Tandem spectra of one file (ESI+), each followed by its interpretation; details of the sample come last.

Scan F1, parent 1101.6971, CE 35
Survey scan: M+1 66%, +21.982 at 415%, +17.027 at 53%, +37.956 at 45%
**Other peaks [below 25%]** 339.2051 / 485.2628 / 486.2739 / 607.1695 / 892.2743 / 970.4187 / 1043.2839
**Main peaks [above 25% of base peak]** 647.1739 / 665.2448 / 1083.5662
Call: [M+H]+ of C60H92N8O11; a weak lead is Aureobasidin A, CCC(C)C1NC(=O)C2CCCN2C(=O)C(Cc2ccccc2)N(C)C(=O)C(Cc2ccccc2)NC(=O)C(C(C)C)N(C)C(=O)C(C(C)CC)OC(=O)C(C(C)(C)O)N(C)C(=O)C(CC(C)C)NC(=O)C(C(C)C)N(C)C1=O or something close to it. Confidence 0.56. RT 54.5 min.
Assigned peaks: m/z 607.1695 C29H27N4O11+; m/z 665.2448 C33H37N4O11+

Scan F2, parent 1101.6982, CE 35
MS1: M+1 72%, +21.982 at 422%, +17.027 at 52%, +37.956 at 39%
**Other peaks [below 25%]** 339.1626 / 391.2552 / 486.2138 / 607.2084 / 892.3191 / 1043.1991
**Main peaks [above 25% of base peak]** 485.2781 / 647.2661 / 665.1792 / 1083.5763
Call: Best ion formula, uncertain: C60H93N8O11+. Some main peaks are unassigned, so the spectrum may be mixed. RT 54.5 min.

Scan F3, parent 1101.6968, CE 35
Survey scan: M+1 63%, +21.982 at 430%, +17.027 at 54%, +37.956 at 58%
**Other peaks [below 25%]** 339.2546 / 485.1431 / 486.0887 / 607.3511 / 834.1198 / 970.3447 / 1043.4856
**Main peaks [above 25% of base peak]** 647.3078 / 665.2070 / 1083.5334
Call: [M+H]+ of C60H92N8O11; a weak lead is Aureobasidin A, CCC(C)C1NC(=O)C2CCCN2C(=O)C(Cc2ccccc2)N(C)C(=O)C(Cc2ccccc2)NC(=O)C(C(C)C)N(C)C(=O)C(C(C)CC)OC(=O)C(C(C)(C)O)N(C)C(=O)C(CC(C)C)NC(=O)C(C(C)C)N(C)C1=O or something close to it. Confidence 0.52. RT 54.6 min.
Ranked candidates for C60H92N8O11 [M+H]+: Aureobasidin A, CCC(C)C1NC(=O)C2CCCN2C(=O)C(Cc2ccccc2)N(C)C(=O)C(Cc2ccccc2)NC(=O)C(C(C)C)N(C)C(=O)C(C(C)CC)OC(=O)C(C(C)(C)O)N(C)C(=O)C(CC(C)C)NC(=O)C(C(C)C)N(C)C1=O 0.32; CCC(C)C1OC(=O)C(C(C)(C)O)N(C)C(=O)C(CC(C)C)NC(=O)C(C(C)C)N(C)C(=O)C(CC(C)C)NC(=O)C2CCCN2C(=O)C(Cc2ccccc2)N(C)C(=O)C(Cc2ccccc2)NC(=O)C(C(C)C)N(C)C1=O 0.04; something else 0.64

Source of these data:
Species named by the depositors: Spinacia oleracea
Mass spectrometer: LTQ-FT (Thermo Fisher Scientific)
Sample: tissue: leaf; treatment: no film; cultivar: Wasesaradaakari
